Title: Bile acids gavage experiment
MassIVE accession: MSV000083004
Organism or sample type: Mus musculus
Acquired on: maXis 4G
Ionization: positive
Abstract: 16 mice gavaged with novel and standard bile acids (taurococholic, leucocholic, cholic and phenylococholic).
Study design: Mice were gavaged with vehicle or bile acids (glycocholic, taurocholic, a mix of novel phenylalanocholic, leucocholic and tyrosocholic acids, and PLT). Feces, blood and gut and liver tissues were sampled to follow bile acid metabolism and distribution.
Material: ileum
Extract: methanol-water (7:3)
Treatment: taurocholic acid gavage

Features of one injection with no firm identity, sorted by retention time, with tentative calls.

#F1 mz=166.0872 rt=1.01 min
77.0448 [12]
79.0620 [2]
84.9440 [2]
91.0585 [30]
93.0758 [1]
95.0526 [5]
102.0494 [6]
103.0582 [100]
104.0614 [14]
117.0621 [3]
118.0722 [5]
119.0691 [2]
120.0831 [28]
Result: Best ion formula, uncertain: C9H12NO2+. Much of the strong signal is not assigned to this ion.

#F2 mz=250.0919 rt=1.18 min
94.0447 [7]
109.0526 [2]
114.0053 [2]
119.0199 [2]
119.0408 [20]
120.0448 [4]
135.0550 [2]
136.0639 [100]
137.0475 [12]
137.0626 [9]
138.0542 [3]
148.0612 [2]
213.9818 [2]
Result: Likely formula C10H11N5O3 ([M+H]+, ion C10H12N5O3+). A better scan would help confirm this. Confidence 0.76.
Peak assignments: 136.0639 C7H8N2O+•
Chance of each structure for C10H11N5O3 [M+H]+: Nc1ncnc2c1ncn2C1OC(CO)C=C1O (0.08); Nc1ncnc2c1ncn2C1C=C(O)C(CO)O1 (in silico) (0.05); Nc1ncnc2c1ncn2C1OC(CO)C2OC21 (0.03); not listed (0.84)

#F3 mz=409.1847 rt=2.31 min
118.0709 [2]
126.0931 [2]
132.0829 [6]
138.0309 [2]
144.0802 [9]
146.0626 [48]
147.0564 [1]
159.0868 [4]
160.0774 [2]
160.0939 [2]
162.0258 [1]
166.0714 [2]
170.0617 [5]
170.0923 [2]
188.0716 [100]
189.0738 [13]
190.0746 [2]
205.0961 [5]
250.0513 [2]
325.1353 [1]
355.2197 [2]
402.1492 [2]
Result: Likely formula C22H24N4O4 ([M+H]+, ion C22H25N4O4+). A better scan would help confirm this. Confidence 0.88.
Peak assignments: 188.0716 C11H10NO2+; 170.0617 C11H8NO+

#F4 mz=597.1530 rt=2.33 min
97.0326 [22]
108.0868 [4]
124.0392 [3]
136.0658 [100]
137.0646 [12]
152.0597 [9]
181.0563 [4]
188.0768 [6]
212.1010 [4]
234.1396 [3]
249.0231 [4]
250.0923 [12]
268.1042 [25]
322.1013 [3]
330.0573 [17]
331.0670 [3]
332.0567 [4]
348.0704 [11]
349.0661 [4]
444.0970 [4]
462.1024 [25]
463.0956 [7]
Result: Tentatively Nc1ncnc2c1ncn2C1OC(COP(=O)(O)OC2C(CO)OC(n3cnc4c(N)ncnc43)C2O)C(O)C1O or a related isomer (C20H25N10O10P, [M+H]+). Class: Purine nucleotides. Confidence 0.52.
Peak assignments: 444.0970 C16H15N9O5P+
Chance of each structure for C20H25N10O10P [M+H]+: Nc1ncnc2c1ncn2C1OC(COP(=O)(O)OC2C(CO)OC(n3cnc4c(N)ncnc43)C2O)C(O)C1O (0.32); Nc1ncnc2c1ncn2C1OC(COP(=O)(O)OC2C(O)C(CO)OC2n2cnc3c(N)ncnc32)C(O)C1O (0.10); Nc1ncnc2c1ncn2C1OC(COP(=O)(O)OCC2OC(n3cnc4c(N)ncnc43)C(O)C2O)C(O)C1O (0.04); COC1OC(n2cnc3c(N)ncnc32)C(O)C1OP(=O)(O)OCC1OC(n2cnc3c(N)ncnc32)C(O)C1O (0.04); not listed (0.50)

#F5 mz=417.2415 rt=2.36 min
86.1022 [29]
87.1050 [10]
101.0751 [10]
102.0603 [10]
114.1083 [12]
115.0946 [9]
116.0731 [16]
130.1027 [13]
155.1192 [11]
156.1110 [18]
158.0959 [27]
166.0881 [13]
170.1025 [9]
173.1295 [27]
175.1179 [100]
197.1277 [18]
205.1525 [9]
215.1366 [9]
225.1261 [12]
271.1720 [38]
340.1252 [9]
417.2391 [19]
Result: Composition C17H33N6O6+; not identified further. A better scan would help confirm this.

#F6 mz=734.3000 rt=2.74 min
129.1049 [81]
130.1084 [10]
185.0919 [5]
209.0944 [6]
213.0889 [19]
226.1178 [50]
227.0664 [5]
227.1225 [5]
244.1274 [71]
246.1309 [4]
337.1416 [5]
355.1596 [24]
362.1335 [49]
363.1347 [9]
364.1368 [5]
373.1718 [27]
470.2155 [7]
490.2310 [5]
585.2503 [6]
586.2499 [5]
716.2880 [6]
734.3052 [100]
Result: Likely formula C29H47N7O13S ([M+H]+, ion C29H48N7O13S+). Confidence 0.92.
Peak assignments: 734.3052 C29H48N7O13S+ precursor; 470.2155 C21H32N3O9+; 244.1274 C5H18N5O6+; 209.0944 C10H13N2O3+

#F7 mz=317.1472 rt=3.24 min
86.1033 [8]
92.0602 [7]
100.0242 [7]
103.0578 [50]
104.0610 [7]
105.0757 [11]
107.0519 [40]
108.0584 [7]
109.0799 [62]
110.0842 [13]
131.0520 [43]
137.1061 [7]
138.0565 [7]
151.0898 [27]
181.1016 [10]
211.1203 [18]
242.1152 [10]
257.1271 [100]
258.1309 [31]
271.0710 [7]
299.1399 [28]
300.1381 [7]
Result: Best ion formula, uncertain: C17H21N2O4+. Much of the strong signal is not assigned to this ion.

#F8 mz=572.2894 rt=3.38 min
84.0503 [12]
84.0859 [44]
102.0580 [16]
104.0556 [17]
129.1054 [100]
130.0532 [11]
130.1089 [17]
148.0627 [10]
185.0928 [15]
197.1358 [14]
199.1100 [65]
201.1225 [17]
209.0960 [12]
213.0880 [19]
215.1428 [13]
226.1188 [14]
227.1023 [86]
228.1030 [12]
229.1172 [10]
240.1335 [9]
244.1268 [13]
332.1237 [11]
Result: Best ion formula, uncertain: C25H42N5O10+. Confidence 0.71.
Peak assignments: 244.1268 C5H18N5O6+; 229.1172 C8H15N5O3+•; 226.1188 C10H16N3O3+; 215.1428 C13H17N3+•; 213.0880 C9H13N2O4+; 199.1100 C9H15N2O3+; 185.0928 C8H13N2O3+; 148.0627 C6H6N5+; 130.0532 C8H6N2+•

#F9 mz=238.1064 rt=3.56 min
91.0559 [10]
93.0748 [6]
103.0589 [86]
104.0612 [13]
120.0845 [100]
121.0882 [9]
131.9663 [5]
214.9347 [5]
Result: Composition C12H16NO4+; not identified further. A better scan would help confirm this. Much of the strong signal is not assigned to this ion.

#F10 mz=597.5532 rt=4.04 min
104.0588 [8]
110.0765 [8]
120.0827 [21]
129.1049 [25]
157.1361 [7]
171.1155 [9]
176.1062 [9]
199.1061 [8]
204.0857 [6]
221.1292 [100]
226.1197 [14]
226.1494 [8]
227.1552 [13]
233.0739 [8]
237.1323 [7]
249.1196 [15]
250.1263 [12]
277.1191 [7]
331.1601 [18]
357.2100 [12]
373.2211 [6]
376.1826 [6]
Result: Candidate ion formulas, none certain: C36H73N2O4+ (31% of fragment height). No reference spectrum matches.

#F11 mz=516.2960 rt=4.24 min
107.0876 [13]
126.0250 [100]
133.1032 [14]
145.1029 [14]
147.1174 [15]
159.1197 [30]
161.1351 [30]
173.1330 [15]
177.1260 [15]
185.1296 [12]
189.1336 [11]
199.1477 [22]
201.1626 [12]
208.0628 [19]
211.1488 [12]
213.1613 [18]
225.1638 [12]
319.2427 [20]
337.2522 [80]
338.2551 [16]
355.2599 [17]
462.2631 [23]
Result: Composition C26H46NO7S+; not identified further.

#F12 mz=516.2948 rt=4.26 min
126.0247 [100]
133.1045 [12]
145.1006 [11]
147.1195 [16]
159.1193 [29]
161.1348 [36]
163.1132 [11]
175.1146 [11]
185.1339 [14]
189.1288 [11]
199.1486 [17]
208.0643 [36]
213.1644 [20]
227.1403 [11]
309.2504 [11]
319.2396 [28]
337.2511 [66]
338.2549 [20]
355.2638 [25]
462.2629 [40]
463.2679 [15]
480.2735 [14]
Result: Composition C26H46NO7S+; not identified further. A better scan would help confirm this.

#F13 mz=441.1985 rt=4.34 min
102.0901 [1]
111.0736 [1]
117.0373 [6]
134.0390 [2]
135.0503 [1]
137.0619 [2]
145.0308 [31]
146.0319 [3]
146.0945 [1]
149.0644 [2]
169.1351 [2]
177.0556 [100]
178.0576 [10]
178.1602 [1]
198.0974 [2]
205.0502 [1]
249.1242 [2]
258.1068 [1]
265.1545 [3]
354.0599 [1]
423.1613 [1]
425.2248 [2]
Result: Tentatively Diferuloyl putrescine, COc1cc(C=CC(=O)NCCCCNC(=O)C=Cc2ccc(O)c(OC)c2)ccc1O or a related isomer (C24H28N2O6, [M+H]+). A better scan would help confirm this. Confidence 0.58.
Peak assignments: 177.0556 C10H9O3+
Chance of each structure for C24H28N2O6 [M+H]+: Diferuloyl putrescine, COc1cc(C=CC(=O)NCCCCNC(=O)C=Cc2ccc(O)c(OC)c2)ccc1O (0.32); COc1cc(C=CC(=O)N(CCCCN)C(=O)C=Cc2ccc(O)c(OC)c2)ccc1O (0.03); not listed (0.65)

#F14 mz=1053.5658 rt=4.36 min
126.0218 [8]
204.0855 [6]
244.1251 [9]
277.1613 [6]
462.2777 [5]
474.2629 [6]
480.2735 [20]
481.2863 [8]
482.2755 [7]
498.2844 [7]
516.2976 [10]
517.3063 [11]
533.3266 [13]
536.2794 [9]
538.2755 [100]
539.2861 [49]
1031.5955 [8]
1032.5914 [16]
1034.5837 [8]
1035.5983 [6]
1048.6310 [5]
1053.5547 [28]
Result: Composition C52H90N2NaO14S2+; not identified further. Much of the strong signal is not assigned to this ion.

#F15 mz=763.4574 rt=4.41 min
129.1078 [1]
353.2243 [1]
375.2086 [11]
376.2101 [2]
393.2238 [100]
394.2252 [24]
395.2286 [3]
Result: Best ion formula, uncertain: C40H68NaO12+. A better scan would help confirm this. Confidence 0.68.
Peak assignments: 393.2238 C29H29O+

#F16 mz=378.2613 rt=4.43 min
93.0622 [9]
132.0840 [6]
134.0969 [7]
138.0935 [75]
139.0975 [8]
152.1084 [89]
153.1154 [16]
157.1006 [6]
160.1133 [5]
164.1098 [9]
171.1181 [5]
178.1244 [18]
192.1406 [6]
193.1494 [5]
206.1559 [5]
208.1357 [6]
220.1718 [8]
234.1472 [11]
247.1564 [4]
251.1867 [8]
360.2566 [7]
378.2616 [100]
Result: Fragments with one fitting formula: 171.1181 C13H15+, 160.1133 C11H14N+, 152.1084 C9H14NO+, 134.0969 C9H12N+. No formula scored well. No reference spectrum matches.

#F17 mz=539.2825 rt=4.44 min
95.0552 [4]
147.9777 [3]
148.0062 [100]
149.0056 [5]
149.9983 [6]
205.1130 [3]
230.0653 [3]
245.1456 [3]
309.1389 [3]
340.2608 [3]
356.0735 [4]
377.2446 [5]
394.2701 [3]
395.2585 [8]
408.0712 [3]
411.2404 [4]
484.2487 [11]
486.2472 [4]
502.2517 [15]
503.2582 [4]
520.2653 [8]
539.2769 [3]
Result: Tentatively Taurocholic acid, CC(CCC(=O)NCCS(=O)(=O)O)C1CCC2C3C(O)CC4CC(O)CCC4(C)C3CC(O)C12C or a related isomer (C26H45NO7S, [M+Na]+). The selected precursor is its M+1 isotope peak. Confidence 0.60.

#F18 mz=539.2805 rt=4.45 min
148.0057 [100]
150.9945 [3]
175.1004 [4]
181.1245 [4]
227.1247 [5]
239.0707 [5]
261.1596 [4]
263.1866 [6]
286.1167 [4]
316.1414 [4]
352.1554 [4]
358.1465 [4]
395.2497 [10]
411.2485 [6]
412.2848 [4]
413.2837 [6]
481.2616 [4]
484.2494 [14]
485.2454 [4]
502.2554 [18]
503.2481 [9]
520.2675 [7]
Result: Best ion formula, uncertain: C26H45NNaO7S+. The selected precursor is its M+1 isotope peak. Confidence 0.76.

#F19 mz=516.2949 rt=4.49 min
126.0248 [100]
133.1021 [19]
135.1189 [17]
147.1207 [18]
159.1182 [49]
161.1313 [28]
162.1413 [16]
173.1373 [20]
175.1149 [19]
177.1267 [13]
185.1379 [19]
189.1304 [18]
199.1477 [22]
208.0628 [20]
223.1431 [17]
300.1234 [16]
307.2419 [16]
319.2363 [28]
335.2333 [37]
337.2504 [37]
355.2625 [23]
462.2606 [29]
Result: Composition C26H46NO7S+; not identified further.

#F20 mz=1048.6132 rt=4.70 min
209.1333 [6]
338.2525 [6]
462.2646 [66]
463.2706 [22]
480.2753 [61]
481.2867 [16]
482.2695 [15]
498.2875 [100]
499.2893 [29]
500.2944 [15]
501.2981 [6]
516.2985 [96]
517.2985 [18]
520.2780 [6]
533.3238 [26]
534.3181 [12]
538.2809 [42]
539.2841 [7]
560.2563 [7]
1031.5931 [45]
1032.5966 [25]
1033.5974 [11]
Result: Best ion formula, uncertain: C52H94N3O14S2+. Another ion of the same compound would help confirm this. Confidence 0.85.
Peak assignments: 1032.5966 C51H90N3O14S2+; 1031.5931 C52H91N2O14S2+; 338.2525 C20H36NOS+

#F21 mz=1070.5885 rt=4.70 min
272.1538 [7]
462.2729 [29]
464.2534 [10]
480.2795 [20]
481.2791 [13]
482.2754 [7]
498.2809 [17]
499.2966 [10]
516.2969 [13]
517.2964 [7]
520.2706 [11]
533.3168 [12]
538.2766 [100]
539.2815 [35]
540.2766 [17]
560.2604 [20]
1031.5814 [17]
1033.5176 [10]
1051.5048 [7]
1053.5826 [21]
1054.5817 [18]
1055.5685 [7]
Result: Composition C52H93N3NaO14S2+; not identified further. Another ion of the same compound would help confirm this. Much of the strong signal is not assigned to this ion.

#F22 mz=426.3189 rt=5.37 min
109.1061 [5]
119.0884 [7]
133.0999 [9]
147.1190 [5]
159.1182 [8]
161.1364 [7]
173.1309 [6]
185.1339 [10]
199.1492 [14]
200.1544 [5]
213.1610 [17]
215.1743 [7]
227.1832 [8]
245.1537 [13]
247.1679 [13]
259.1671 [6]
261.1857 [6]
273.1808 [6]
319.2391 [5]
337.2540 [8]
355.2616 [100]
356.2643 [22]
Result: Composition C24H44NO5+; not identified further. A better scan would help confirm this.
